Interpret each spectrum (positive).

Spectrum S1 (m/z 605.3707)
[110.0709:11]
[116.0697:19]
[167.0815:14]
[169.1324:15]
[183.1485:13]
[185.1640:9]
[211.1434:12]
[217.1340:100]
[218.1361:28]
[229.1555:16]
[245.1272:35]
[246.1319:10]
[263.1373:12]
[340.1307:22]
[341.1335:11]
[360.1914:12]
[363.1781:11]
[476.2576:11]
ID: By mass alone: 116.0697 C5H10NO2+. It comes off at 4.7 min.

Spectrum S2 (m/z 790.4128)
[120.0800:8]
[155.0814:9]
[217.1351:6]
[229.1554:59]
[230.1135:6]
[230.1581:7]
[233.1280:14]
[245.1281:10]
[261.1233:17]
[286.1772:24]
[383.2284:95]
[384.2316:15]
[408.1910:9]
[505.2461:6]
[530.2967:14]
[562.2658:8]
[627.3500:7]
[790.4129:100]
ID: [M+H]+ of C41H55N7O9; probably CCC(C)C(NC(=O)C1CCCN1C(=O)CNC(=O)C1CCCN1C(=O)C(Cc1ccccc1)NC(=O)C1CCCN1C(=O)C(N)Cc1ccc(O)cc1)C(=O)O or a near isomer. Estimated probability 0.71. It comes off at 4.8 min.
Candidates for C41H55N7O9 [M+H]+, with the chance of each: CCC(C)C(NC(=O)C1CCCN1C(=O)CNC(=O)C1CCCN1C(=O)C(Cc1ccccc1)NC(=O)C1CCCN1C(=O)C(N)Cc1ccc(O)cc1)C(=O)O (0.71) | not listed (0.29)
Fragment ions: 790.4129 C41H56N7O9+ (precursor) | 562.2658 C30H36N5O6+ | 261.1233 C14H17N2O3+ | 245.1281 C14H17N2O2+ | 233.1280 C13H17N2O2+ | 155.0814 C7H11N2O2+ | 120.0800 C8H10N+

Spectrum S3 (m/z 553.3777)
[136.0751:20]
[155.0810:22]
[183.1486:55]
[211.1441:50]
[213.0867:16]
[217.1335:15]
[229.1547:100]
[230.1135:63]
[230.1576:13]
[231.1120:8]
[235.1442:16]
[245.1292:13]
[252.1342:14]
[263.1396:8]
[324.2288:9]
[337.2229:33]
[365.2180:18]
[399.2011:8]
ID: Ion C28H50N5O6+, likely [M+H]+ of C28H49N5O6; structure open. The selected precursor is its M+1 isotope peak. Estimated probability 0.79. It comes off at 4.8 min.

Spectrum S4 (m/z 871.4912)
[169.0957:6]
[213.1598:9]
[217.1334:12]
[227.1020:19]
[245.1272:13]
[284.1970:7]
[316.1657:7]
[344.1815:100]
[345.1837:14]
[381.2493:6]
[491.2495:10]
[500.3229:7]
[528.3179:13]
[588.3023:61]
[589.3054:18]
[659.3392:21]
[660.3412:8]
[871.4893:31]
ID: Ion C43H67N8O11+, likely [M+H]+ of C43H66N8O11; structure open. Estimated probability 0.76. It comes off at 4.8 min.
Fragment ions: 871.4893 C43H67N8O11+ (precursor) | 245.1272 C14H17N2O2+ | 217.1334 C13H17N2O+ | 213.1598 C11H21N2O2+ | 169.0957 C8H13N2O2+

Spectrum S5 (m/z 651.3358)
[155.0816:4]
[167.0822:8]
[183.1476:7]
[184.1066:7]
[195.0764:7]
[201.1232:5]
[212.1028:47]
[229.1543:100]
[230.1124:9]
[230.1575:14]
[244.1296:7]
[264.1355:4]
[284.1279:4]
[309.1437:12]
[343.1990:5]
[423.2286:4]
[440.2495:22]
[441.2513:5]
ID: Ion C30H47N6O10+, likely [M+H]+ of C30H46N6O10; structure open. This scan alone may not settle the call. Estimated probability 0.90. It comes off at 4.8 min.
Fragment ions: 343.1990 C20H27N2O3+ | 230.1124 C9H16N3O4+ | 229.1543 C11H21N2O3+ | 212.1028 C9H14N3O3+ | 201.1232 C9H17N2O3+ | 195.0764 C9H11N2O3+ | 184.1066 C8H14N3O2+ | 183.1476 C10H19N2O+ | 167.0822 C8H11N2O2+ | 155.0816 C7H11N2O2+

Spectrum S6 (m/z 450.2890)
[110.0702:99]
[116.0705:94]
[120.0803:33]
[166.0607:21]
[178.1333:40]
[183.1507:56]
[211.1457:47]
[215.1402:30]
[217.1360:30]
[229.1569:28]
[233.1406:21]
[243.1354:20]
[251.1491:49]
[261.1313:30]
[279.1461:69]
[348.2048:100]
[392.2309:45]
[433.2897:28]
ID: By mass alone: 120.0803 C8H10N+, 116.0705 C5H10NO2+. Possible markers: 120.0803 (phenylalanine immonium). It comes off at 4.8 min.

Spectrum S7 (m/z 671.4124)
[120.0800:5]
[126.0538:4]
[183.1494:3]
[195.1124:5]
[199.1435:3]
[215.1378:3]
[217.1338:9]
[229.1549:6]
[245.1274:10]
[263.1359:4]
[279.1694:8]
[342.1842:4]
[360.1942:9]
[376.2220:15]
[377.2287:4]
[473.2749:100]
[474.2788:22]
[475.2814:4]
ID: [M+H]+ of C35H54N6O7; a weak lead is CC(C)CC(NC(=O)C(Cc1ccccc1)NC(=O)C1CCCN1C(=O)C1CCCN1C(=O)C(NC(=O)C(N)C(C)C)C(C)C)C(=O)O or something close to it. Class: Polypeptides. Estimated probability 0.57. It comes off at 4.9 min.
Candidates for C35H54N6O7 [M+H]+, with the chance of each: CC(C)CC(NC(=O)C(Cc1ccccc1)NC(=O)C1CCCN1C(=O)C1CCCN1C(=O)C(NC(=O)C(N)C(C)C)C(C)C)C(=O)O (0.57) | CCC(C)C(NC(=O)C(Cc1ccccc1)NC(=O)C1CCCN1C(=O)C1CCCN1C(=O)C(NC(=O)C(N)C(C)C)C(C)C)C(=O)O (in silico) (0.05) | not listed (0.38)
Fragment ions: 473.2749 C25H37N4O5+ | 360.1942 C24H26NO2+ | 279.1694 C15H23N2O3+ | 245.1274 C14H17N2O2+ | 229.1549 C11H21N2O3+ | 217.1338 C13H17N2O+ | 195.1124 C10H15N2O2+ | 126.0538 C6H8NO2+ | 120.0800 C8H10N+

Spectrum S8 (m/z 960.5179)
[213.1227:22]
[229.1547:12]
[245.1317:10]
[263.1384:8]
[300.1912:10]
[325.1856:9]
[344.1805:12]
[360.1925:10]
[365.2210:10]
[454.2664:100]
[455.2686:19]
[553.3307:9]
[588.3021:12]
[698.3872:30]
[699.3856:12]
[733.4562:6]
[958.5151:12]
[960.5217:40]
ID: Ion C49H70N9O11+, likely [M+H]+ of C49H69N9O11; structure open. Estimated probability 0.84. It comes off at 4.9 min.
Fragment ions: 263.1384 C14H19N2O3+ | 229.1547 C11H21N2O3+ | 213.1227 C10H17N2O3+

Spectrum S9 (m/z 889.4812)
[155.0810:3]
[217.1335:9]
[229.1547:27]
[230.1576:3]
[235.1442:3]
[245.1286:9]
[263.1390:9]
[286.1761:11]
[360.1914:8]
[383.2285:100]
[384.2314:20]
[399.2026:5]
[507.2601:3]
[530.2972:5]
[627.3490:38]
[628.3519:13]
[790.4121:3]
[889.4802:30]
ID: [M+H]+ of C46H64N8O10; a weak lead is CCC(C)C(NC(=O)C1CCCN1C(=O)CNC(=O)C1CCCN1C(=O)C(Cc1ccccc1)NC(=O)C1CCCN1C(=O)C(Cc1ccc(O)cc1)NC(=O)C(N)C(C)C)C(=O)O or something close to it. Class: Carboxylic acids and derivatives. Estimated probability 0.51. It comes off at 4.9 min.
Candidates for C46H64N8O10 [M+H]+, with the chance of each: CCC(C)C(NC(=O)C1CCCN1C(=O)CNC(=O)C1CCCN1C(=O)C(Cc1ccccc1)NC(=O)C1CCCN1C(=O)C(Cc1ccc(O)cc1)NC(=O)C(N)C(C)C)C(=O)O (0.38) | not listed (0.62)
Fragment ions: 889.4802 C46H65N8O10+ (precursor) | 263.1390 C14H19N2O3+ | 229.1547 C11H21N2O3+ | 217.1335 C13H17N2O+

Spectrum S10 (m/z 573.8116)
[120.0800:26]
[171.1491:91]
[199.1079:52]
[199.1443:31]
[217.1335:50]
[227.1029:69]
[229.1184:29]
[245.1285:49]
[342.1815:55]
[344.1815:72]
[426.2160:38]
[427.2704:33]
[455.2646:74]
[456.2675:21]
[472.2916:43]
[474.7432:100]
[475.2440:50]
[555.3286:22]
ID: By mass alone: 120.0800 C8H10N+. Possible markers: 120.0800 (phenylalanine immonium). It comes off at 4.9 min.

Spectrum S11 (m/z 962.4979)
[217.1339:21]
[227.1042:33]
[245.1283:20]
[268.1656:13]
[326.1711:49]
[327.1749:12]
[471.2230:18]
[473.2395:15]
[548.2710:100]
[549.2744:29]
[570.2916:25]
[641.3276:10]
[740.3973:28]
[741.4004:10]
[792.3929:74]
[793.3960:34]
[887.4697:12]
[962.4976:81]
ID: Ion C48H68N9O12+, likely [M+H]+ of C48H67N9O12; structure open. Class: Carboxylic acids and derivatives. Estimated probability 0.85. It comes off at 5.0 min.
Candidates for C48H67N9O12 [M+H]+, with the chance of each: CC(NC(=O)C(N)C(C)C)C(=O)N1CCCC1C(=O)NC(Cc1ccccc1)C(=O)N1CCCC1C(=O)NC(CCC(=O)O)C(=O)NC(C(=O)NC(Cc1ccccc1)C(=O)NCC(=O)O)C(C)C (in silico) (0.14) | not listed (0.86)
Fragment ions: 962.4976 C48H68N9O12+ (precursor) | 217.1339 C13H17N2O+

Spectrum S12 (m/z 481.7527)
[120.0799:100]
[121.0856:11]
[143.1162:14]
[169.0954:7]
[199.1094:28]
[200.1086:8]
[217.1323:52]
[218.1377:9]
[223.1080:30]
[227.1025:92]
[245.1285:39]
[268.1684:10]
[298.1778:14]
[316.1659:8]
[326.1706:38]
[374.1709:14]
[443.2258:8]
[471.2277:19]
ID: By mass alone: 120.0799 C8H10N+. Possible markers: 120.0799 (phenylalanine immonium). It comes off at 5.0 min.

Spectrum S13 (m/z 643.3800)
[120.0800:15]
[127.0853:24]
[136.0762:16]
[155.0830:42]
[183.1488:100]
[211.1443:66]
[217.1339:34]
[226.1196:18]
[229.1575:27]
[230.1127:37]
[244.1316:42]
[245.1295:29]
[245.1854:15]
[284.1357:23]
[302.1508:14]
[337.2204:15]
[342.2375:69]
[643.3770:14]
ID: [M+H]+ of C33H50N6O7; a weak lead is CCC(C)C(NC(=O)C1CCCN1C(=O)C(Cc1ccccc1)NC(=O)C1CCCN1C(=O)CN)C(=O)NC(CC(C)C)C(=O)O or something close to it. Class: Polypeptides. Estimated probability 0.50. It comes off at 5.0 min.
Candidates for C33H50N6O7 [M+H]+, with the chance of each: CCC(C)C(NC(=O)C(NC(=O)C1CCCN1C(=O)C(Cc1ccccc1)NC(=O)C1CCCN1C(=O)CN)C(C)CC)C(=O)O (0.09) | CCC(C)C(NC(=O)C1CCCN1C(=O)C(Cc1ccccc1)NC(=O)C1CCCN1C(=O)CN)C(=O)NC(CC(C)C)C(=O)O (0.03) | not listed (0.88)
Fragment ions: 643.3770 C33H51N6O7+ (precursor) | 342.2375 C17H32N3O4+ | 245.1854 C12H25N2O3+ | 245.1295 C19H17+ | 244.1316 C15H18NO2+ | 230.1127 C9H16N3O4+ | 229.1575 C16H21O+ | 217.1339 C13H17N2O+ | 211.1443 C11H19N2O2+ | 183.1488 C10H19N2O+ | 136.0762 C8H10NO+ | 127.0853 C6H11N2O+ | 120.0800 C8H10N+

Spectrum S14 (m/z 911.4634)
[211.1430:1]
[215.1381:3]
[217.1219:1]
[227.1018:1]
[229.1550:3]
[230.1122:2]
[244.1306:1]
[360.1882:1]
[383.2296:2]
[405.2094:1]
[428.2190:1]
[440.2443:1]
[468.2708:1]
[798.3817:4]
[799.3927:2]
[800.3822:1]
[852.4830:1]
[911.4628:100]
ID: Ion C46H64N8NaO10+, likely [M+Na]+ of C46H64N8O10; structure open. Class: Carboxylic acids and derivatives. This ion alone may not settle the call. Estimated probability 0.86. It comes off at 5.0 min.
Fragment ions: 911.4628 C46H64N8NaO10+ (precursor) | 217.1219 C14H17O2+

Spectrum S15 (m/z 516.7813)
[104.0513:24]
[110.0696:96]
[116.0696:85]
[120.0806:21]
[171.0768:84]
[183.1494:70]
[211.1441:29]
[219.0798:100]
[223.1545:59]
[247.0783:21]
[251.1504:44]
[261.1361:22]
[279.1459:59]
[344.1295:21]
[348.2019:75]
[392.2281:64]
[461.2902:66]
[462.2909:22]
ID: By mass alone: 120.0806 C8H10N+, 116.0696 C5H10NO2+. Possible markers: 120.0806 (phenylalanine immonium). It comes off at 5.0 min.

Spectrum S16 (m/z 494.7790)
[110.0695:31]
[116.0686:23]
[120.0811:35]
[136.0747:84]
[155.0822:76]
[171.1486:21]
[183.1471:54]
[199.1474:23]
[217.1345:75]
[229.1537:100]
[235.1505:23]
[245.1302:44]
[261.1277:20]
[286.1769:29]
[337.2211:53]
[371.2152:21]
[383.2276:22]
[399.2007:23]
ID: By mass alone: 120.0811 C8H10N+, 116.0686 C5H10NO2+. Possible markers: 120.0811 (phenylalanine immonium). It comes off at 5.1 min.

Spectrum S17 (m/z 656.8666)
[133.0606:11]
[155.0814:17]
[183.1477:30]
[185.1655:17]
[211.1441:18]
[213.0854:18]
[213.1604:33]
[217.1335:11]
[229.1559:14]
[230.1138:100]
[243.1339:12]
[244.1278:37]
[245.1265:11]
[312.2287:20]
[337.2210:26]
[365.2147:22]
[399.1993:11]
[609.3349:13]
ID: Unassigned. It comes off at 5.1 min.

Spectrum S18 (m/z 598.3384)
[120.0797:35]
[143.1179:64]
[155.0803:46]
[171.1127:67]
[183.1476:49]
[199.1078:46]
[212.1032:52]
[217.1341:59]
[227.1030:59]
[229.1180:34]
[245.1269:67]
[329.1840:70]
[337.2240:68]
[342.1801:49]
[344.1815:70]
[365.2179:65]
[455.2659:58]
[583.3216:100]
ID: Unknown. It comes off at 5.1 min.

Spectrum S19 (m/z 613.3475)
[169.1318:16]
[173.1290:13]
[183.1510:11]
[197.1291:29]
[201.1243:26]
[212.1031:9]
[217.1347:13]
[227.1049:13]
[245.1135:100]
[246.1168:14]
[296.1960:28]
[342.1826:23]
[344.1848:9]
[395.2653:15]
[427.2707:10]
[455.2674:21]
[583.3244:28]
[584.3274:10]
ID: Ion formula probably C29H49N4O10+. Estimated probability 0.51. It comes off at 5.1 min.
Fragment ions: 455.2674 C18H39N4O9+ | 344.1848 C20H26NO4+ | 342.1826 C12H28N3O8+ | 296.1960 C15H26N3O3+ | 245.1135 C10H17N2O5+ | 227.1049 C15H15O2+ | 197.1291 C10H17N2O2+ | 173.1290 C8H17N2O2+ | 169.1318 C9H17N2O+

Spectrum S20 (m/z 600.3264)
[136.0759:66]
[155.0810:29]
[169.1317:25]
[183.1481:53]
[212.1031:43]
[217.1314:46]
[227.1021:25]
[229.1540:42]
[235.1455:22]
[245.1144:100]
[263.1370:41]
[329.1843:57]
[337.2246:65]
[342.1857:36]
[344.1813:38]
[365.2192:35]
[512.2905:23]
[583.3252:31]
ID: By mass alone: 136.0759 C8H10NO+. Possible markers: 136.0759 (tyrosine immonium). It comes off at 5.2 min.

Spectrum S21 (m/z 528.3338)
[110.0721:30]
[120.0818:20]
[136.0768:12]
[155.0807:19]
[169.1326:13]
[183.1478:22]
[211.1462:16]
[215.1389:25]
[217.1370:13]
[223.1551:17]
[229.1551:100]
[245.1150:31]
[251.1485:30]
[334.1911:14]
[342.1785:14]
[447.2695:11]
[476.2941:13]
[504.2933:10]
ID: Unassigned. It comes off at 5.2 min.

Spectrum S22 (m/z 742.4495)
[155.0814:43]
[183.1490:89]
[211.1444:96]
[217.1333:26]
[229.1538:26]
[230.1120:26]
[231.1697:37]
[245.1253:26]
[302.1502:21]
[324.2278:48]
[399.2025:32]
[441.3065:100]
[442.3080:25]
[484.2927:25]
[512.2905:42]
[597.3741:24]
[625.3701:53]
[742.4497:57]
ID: [M+H]+ of C38H59N7O8; a weak lead is CCC(C)C(NC(=O)C(NC(=O)C1CCCN1C(=O)C(Cc1ccccc1)NC(=O)C1CCCN1C(=O)CN)C(C)CC)C(=O)NC(C(=O)O)C(C)C or something close to it. Class: Polypeptides. This scan alone may not settle the call. Estimated probability 0.52. It comes off at 5.2 min.
Candidates for C38H59N7O8 [M+H]+, with the chance of each: CCC(C)C(NC(=O)C(NC(=O)C1CCCN1C(=O)C(Cc1ccccc1)NC(=O)C1CCCN1C(=O)CN)C(C)CC)C(=O)NC(C(=O)O)C(C)C (0.38) | CCC(C)C(NC(=O)C1CCCN1C(=O)C(Cc1ccccc1)NC(=O)C1CCCN1C(=O)CN)C(=O)NC(CC(C)C)C(=O)NC(C(=O)O)C(C)C (0.11) | not listed (0.51)
Fragment ions: 742.4497 C38H60N7O8+ (precursor) | 512.2905 C25H42N3O8+ | 484.2927 C26H38N5O4+ | 231.1697 C11H23N2O3+ | 229.1538 C11H21N2O3+ | 217.1333 C13H17N2O+ | 211.1444 C11H19N2O2+ | 183.1490 C10H19N2O+ | 155.0814 C7H11N2O2+

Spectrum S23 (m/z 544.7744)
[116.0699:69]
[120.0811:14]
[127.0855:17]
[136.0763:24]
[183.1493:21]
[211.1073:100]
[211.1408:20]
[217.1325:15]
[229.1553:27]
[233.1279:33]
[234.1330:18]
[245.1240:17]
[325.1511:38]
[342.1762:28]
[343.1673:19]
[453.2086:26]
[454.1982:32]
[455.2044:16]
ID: By mass alone: 120.0811 C8H10N+, 116.0699 C5H10NO2+. It comes off at 5.2 min.

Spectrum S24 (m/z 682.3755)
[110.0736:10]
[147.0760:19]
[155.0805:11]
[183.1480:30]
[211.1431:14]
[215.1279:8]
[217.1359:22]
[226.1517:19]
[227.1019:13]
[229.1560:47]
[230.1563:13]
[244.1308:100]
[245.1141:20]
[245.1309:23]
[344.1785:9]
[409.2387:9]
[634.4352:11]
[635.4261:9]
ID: Ion formula probably C31H52N7O10+. Estimated probability 0.59. It comes off at 5.2 min.
Fragment ions: 245.1309 C19H17+ | 226.1517 C6H20N5O4+ | 211.1431 C11H19N2O2+ | 183.1480 C10H19N2O+ | 155.0805 C7H11N2O2+ | 147.0760 C5H11N2O3+

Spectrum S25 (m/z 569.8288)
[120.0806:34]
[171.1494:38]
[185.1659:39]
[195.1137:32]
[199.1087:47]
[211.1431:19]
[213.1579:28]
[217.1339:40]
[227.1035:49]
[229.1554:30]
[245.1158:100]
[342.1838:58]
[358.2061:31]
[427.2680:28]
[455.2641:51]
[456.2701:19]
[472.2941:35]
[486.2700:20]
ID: By mass alone: 171.1494 C9H19N2O+, 120.0806 C8H10N+. Possible markers: 120.0806 (phenylalanine immonium). It comes off at 5.2 min.

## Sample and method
Source: Staphylococcus aureus
Instrument: impact
Study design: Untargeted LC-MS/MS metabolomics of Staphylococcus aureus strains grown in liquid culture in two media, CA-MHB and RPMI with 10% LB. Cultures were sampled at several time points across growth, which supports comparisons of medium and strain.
Medium: CA-MHB
Strain: LAC
Method: positive polarity, MS2
Time: 1.5 h
Study: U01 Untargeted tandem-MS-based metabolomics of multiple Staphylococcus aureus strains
